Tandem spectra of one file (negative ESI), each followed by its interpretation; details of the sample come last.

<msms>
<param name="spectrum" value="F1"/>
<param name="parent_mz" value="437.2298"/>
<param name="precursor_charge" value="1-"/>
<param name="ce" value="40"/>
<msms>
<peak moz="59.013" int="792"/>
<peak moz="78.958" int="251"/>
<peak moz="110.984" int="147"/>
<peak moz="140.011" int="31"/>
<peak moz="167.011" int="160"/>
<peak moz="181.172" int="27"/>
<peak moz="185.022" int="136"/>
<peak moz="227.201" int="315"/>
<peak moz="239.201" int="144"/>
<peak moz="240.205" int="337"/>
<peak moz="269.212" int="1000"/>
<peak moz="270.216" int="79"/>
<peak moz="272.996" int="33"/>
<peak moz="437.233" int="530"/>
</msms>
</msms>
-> Likely formula C20H39O8P ([M-H]-, ion C20H38O8P-). Class: Glycerophospholipids. Estimated probability 0.83. Elutes at 497 s.
Fragment ions: 59.013 = C2H3O2- | 78.958 = O3P- | 110.984 = CH4O4P- | 227.201 = C14H27O2- | 239.201 = C15H27O2- | 269.212 = C16H29O3- | 437.233 = precursor

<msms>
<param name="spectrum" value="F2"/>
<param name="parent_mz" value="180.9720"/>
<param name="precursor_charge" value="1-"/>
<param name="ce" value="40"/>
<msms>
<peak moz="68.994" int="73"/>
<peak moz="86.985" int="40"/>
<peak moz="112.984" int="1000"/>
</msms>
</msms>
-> Likely inorganic or metal-containing ion. Estimated probability 0.80. Elutes at 494 s.

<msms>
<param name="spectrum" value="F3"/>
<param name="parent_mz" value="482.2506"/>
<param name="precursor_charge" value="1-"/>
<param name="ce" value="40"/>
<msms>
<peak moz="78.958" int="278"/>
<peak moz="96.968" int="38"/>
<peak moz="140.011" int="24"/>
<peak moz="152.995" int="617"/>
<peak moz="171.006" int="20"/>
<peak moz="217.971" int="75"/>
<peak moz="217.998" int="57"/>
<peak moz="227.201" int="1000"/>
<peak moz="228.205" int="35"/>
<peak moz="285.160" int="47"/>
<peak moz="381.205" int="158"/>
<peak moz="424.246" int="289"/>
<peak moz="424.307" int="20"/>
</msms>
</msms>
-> Ion formula probably C21H41NO9P-. Class: Glycerophospholipids. Estimated probability 0.79. The spectrum may be mixed. Elutes at 494 s.
Fragment ions: 78.958 = O3P- | 152.995 = C3H6O5P- | 217.971 = C2H5NO9P- | 227.201 = C14H27O2- | 285.160 = C15H26O3P- | 424.246 = C19H39NO7P-

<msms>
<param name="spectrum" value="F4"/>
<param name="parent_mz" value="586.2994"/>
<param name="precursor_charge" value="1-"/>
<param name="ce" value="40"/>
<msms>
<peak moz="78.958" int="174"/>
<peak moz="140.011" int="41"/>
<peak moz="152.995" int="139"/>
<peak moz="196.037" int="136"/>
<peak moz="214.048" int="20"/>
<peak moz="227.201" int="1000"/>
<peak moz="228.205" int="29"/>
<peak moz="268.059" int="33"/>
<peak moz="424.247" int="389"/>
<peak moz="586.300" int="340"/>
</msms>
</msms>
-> Ion formula probably C25H49NO12P-. Class: Glycerophospholipids. Estimated probability 0.62. Elutes at 498 s.
Fragment ions: 78.958 = O3P- | 140.011 = C2H7NO4P- | 152.995 = C3H6O5P- | 227.201 = C14H27O2- | 424.247 = C19H39NO7P- | 586.300 = precursor
Ranked candidates for C25H50NO12P [M-H]-: 0.10 CCCCCCCCCCCCCC(=O)OCC(O)COP(=O)(O)OCCNCC1(O)OCC(O)C(O)C1O (in silico) | 0.90 other

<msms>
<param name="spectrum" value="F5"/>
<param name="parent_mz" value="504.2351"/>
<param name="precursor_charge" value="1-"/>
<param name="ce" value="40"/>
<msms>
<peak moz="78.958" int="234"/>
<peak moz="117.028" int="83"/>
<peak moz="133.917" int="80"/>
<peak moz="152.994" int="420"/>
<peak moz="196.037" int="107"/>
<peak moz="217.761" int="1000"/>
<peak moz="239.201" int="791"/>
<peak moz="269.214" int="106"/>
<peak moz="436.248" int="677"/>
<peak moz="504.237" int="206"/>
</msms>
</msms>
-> Ion formula probably C21H40NNaO9P-. Another ion of the same compound would help confirm this. Elutes at 498 s.

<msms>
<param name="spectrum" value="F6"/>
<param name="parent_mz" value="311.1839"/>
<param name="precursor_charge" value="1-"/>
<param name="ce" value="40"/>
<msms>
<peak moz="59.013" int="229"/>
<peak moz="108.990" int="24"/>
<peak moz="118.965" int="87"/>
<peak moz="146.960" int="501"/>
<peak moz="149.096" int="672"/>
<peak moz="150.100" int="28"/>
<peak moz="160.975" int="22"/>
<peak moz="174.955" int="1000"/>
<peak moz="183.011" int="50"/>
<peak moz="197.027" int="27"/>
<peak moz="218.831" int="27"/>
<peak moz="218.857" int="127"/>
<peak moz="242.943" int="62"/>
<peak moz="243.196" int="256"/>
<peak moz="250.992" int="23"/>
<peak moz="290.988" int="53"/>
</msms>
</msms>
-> Ion formula probably C15H28NaO5-. Another ion of the same compound would help confirm this. The spectrum may be mixed. Elutes at 498 s.

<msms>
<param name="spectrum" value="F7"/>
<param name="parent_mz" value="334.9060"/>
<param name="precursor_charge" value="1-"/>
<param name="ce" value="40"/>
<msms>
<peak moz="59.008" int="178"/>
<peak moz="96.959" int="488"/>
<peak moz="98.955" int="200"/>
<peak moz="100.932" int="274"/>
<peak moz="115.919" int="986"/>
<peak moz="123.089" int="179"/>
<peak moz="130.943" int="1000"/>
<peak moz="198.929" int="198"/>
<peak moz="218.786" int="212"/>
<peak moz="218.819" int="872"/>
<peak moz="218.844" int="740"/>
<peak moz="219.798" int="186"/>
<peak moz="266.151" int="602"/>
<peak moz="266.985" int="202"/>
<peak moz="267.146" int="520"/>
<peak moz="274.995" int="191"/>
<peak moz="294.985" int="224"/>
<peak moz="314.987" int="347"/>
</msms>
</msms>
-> Likely inorganic or metal-containing ion. Estimated probability 0.65. The spectrum may be mixed. Elutes at 493 s.

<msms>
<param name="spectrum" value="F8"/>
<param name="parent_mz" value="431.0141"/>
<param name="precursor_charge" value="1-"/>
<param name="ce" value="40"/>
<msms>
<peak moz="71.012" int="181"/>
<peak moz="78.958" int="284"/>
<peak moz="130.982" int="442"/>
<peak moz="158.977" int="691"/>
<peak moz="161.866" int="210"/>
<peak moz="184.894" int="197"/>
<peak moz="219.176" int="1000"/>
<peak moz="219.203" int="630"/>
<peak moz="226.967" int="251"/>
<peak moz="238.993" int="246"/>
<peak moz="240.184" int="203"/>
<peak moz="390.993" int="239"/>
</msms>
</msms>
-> Likely inorganic or metal-containing ion. A better scan would help confirm this. Estimated probability 0.78. The spectrum may be mixed. Elutes at 493 s.

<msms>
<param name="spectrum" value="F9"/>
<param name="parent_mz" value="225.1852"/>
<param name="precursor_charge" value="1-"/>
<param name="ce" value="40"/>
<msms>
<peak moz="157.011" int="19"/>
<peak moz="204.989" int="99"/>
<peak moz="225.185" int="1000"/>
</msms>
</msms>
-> Ion formula probably C14H25O2-. A better scan would help confirm this. Elutes at 494 s.

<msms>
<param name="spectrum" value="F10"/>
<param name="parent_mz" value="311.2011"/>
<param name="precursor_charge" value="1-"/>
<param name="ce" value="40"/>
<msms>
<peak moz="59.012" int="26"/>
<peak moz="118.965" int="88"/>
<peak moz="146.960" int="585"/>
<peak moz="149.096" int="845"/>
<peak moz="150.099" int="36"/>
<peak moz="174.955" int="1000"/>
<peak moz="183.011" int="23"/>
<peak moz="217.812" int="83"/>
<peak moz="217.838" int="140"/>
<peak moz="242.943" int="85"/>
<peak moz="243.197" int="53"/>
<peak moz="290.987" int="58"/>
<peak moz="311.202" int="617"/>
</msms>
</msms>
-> Ion formula probably C21H27O2-. Much of the strong signal is not assigned to this ion. The spectrum may be mixed. Elutes at 494 s.

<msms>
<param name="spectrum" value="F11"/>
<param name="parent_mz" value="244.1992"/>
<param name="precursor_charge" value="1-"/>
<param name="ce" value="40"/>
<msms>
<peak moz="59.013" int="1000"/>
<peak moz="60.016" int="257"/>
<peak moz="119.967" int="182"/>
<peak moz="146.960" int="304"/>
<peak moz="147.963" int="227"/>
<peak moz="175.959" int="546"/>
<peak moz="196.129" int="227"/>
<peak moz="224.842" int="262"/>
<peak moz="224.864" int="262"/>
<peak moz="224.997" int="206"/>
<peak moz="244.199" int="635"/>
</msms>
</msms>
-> Ion formula probably C14H27O3-. The selected precursor is its M+1 isotope peak. Elutes at 498 s.

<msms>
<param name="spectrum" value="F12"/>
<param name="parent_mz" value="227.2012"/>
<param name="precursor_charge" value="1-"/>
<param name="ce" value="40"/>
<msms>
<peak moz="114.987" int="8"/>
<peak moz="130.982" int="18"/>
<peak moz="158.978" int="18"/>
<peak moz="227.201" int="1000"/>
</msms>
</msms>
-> Ion formula probably C14H27O2-. A better scan would help confirm this. Elutes at 494 s.

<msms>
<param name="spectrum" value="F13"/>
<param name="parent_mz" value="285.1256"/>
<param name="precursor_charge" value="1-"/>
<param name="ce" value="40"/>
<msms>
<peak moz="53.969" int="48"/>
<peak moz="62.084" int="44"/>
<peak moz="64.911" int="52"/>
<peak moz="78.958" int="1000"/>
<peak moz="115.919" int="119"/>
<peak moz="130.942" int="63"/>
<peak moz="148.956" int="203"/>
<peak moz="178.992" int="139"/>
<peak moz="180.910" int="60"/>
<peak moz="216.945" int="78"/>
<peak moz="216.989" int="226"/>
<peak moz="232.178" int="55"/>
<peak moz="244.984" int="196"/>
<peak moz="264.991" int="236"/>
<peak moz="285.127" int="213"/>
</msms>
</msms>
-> Ion formula probably C14H22O4P-. The spectrum may be mixed. Elutes at 491 s.

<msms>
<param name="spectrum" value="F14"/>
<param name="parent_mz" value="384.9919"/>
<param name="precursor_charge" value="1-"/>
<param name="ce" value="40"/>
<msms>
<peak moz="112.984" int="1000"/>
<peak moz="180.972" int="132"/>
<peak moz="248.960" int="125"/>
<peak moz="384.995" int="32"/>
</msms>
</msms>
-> Likely inorganic or metal-containing ion. Estimated probability 0.80. The spectrum may be mixed. Elutes at 494 s.

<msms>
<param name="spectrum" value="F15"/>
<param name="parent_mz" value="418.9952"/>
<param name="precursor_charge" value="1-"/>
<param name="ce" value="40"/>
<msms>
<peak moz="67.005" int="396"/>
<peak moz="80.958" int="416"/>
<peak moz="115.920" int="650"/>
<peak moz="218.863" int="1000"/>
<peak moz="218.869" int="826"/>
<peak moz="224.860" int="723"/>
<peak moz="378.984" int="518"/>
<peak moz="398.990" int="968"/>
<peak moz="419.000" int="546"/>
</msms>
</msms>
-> Likely inorganic or metal-containing ion. Estimated probability 0.65. The spectrum may be mixed. Elutes at 491 s.

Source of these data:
Organism or sample type: Edwardsiella tarda
MS platform: Agilent 6470A
Treatment: exogenous L-arginine
Medium: M9 minimal medium
Time: 5 h
Strain: ATCC 15947
Material: Bacterial cells
Sample: sample source: Wild-type
Dataset: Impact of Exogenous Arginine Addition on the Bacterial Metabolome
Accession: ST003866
